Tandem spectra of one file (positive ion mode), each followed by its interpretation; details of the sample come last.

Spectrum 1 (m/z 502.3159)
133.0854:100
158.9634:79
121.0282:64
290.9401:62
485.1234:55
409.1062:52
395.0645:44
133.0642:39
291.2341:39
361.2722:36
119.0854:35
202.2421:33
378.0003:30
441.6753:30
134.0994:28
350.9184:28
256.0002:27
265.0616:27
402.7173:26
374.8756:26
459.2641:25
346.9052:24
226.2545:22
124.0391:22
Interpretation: Fragments with one fitting formula: 124.0391 C6H6NO2+, 119.0854 C9H11+. Elutes at 397 s.

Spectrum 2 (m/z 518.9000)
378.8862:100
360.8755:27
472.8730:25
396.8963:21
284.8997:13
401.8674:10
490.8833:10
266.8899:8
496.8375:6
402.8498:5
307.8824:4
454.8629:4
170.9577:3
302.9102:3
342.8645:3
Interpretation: Likely inorganic or metal-containing ion. (p = 0.80). Elutes at 405 s.

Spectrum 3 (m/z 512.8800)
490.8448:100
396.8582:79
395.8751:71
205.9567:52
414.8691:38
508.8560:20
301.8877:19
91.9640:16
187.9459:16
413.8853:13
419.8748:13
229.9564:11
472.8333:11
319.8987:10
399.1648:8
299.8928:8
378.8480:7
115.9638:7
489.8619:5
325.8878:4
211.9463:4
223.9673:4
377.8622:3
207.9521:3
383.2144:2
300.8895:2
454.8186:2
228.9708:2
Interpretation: Likely inorganic or metal-containing ion. (p = 0.80). Elutes at 391 s.

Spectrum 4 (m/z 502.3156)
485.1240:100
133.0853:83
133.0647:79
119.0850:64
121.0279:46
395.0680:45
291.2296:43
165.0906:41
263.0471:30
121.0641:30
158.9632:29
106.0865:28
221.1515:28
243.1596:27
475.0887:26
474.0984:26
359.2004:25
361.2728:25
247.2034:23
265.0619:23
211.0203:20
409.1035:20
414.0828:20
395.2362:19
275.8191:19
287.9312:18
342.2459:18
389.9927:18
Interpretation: Ion formula probably C29H44NO6+. Elutes at 459 s.

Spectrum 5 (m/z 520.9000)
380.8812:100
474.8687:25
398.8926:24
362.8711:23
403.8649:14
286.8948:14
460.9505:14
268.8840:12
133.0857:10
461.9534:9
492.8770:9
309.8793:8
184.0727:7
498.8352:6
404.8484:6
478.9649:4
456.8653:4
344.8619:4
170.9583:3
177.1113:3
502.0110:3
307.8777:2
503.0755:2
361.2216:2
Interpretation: Likely inorganic or metal-containing ion. (p = 0.80). Elutes at 412 s.

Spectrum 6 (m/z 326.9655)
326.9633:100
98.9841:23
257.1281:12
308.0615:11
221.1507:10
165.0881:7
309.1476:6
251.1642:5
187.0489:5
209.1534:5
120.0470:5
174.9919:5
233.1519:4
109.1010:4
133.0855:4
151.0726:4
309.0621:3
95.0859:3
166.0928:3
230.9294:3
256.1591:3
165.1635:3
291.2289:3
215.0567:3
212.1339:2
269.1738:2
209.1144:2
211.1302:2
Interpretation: Fragments with one fitting formula: 109.1010 C8H13+, 95.0859 C7H11+. Elutes at 465 s.

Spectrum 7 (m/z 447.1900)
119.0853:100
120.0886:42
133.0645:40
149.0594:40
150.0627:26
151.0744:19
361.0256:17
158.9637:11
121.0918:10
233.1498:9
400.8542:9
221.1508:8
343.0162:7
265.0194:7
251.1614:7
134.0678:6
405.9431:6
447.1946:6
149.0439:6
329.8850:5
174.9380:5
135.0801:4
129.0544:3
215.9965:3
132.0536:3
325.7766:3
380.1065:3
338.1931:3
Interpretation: Ranked ion formulas (unconfirmed): C26H27N2O5+ 0.50. If right, neutral C26H26N2O5, [M+H]+. If C26H27N2O5+: peaks explained: 151.0744 C9H11O2+, 149.0594 C9H9O2+, 149.0439 C5H9O5+, 135.0801 C9H11O+, 133.0645 C9H9O+, 119.0853 C9H11+. Elutes at 445 s.

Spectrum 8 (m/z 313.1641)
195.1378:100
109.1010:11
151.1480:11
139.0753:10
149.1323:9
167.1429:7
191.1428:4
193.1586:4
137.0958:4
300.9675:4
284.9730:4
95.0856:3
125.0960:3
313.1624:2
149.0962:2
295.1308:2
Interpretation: Ion formula probably C16H25O6+. (p = 0.69). Elutes at 388 s.
Fragment ions: 109.1010: C8H13+; 139.0753: C8H11O2+; 149.1323: C11H17+; 151.1480: C11H19+; 167.1429: C11H19O+; 191.1428: C13H19O+; 195.1378: C12H19O2+; 313.1624: C16H25O6+ precursor

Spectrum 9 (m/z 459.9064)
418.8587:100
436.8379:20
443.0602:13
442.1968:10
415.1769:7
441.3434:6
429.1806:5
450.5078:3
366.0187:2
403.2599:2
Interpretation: Likely inorganic or metal-containing ion. This scan alone may not settle the call. (p = 0.78). Elutes at 400 s.

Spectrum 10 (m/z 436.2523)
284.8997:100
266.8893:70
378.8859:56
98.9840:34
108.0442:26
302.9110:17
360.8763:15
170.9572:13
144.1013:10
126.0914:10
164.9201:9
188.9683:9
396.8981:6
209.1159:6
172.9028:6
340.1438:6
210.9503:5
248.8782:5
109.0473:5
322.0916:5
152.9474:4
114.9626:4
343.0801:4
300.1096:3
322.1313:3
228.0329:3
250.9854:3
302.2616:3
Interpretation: Fragments with one fitting formula: 126.0914 C7H12NO+, 108.0442 C6H6NO+. Elutes at 455 s.

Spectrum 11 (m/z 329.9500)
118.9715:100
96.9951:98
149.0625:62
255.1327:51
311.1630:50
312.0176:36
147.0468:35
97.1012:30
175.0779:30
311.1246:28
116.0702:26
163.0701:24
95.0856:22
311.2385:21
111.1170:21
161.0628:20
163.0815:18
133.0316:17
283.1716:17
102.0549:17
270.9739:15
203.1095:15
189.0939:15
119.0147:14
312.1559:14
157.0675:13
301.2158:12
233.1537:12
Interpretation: Fragments with one fitting formula: 116.0702 C5H10NO2+, 111.1170 C8H15+, 102.0549 C4H8NO2+, 97.1012 C7H13+, 95.0856 C7H11+. Elutes at 434 s.

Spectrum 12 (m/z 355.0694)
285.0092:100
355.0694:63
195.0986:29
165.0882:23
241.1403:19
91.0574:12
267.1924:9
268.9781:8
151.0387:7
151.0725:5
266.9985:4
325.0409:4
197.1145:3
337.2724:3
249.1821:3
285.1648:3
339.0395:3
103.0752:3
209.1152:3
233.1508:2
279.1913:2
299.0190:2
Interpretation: Likely siloxane background ion. (p = 0.95). Elutes at 411 s.

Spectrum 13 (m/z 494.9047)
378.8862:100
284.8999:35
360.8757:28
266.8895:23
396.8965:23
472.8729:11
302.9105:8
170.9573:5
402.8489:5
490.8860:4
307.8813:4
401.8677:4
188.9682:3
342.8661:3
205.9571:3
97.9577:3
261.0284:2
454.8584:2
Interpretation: Likely inorganic or metal-containing ion. (p = 0.80). Elutes at 430 s.

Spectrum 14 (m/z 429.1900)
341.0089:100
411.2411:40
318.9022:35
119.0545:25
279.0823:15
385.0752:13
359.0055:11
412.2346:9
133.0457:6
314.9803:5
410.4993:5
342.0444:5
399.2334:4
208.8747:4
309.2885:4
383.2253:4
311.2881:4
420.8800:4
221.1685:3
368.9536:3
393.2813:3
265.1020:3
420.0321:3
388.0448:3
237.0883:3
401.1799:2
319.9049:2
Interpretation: Likely metal adduct ion. This scan alone may not settle the call. (p = 0.95). Elutes at 443 s.

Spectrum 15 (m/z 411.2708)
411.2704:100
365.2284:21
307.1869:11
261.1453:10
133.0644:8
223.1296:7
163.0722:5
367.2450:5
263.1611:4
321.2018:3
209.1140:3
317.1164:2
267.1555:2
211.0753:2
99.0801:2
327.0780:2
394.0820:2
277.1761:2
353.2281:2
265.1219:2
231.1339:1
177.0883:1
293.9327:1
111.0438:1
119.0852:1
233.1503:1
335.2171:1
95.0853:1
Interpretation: Losses from the precursor: C2H6O to 365.2284. Elutes at 452 s.

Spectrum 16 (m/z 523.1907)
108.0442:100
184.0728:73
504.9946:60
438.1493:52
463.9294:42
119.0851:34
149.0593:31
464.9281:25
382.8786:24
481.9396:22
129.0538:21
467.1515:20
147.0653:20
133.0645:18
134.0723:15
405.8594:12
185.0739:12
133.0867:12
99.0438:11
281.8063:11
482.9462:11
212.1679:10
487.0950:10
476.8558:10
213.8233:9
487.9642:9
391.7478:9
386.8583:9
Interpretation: Fragments with one fitting formula: 119.0851 C9H11+, 108.0442 C6H6NO+. Elutes at 453 s.

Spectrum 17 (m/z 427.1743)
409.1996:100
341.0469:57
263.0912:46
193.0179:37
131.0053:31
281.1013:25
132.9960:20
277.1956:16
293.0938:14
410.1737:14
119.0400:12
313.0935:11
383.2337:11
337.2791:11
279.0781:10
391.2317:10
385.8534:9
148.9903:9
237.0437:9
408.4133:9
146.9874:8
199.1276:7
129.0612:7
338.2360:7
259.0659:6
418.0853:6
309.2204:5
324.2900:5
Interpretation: Ion formula probably C24H27O7+. Another ion of the same compound would help confirm this. Much of the strong signal is not assigned to this ion. Elutes at 440 s.

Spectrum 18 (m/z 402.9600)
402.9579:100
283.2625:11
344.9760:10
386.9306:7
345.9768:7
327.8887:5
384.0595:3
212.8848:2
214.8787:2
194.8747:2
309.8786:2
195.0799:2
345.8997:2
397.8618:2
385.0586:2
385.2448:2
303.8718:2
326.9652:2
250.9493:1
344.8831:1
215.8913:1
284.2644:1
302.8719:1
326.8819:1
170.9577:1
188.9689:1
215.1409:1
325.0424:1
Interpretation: Likely inorganic or metal-containing ion. (p = 0.80). Elutes at 382 s.

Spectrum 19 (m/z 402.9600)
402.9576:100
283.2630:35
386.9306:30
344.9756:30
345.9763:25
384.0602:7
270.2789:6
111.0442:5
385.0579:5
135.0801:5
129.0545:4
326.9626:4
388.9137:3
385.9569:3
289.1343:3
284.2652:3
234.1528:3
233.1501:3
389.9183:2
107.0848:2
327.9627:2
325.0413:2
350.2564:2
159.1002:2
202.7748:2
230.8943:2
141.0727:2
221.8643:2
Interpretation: Likely inorganic or metal-containing ion. This scan alone may not settle the call. (p = 0.65). Elutes at 440 s.

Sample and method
Sample origin: Homo sapiens
MS platform: LTQ Orbitrap Velos
Preparation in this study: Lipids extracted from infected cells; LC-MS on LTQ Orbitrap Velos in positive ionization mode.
Time: 48 h post-infection
Dose: MOI 5
Strain: 2B4
Method: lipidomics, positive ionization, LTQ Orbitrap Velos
Material: cells
Treatment: icSARS-CoV delta ORF6 mutant infection
Data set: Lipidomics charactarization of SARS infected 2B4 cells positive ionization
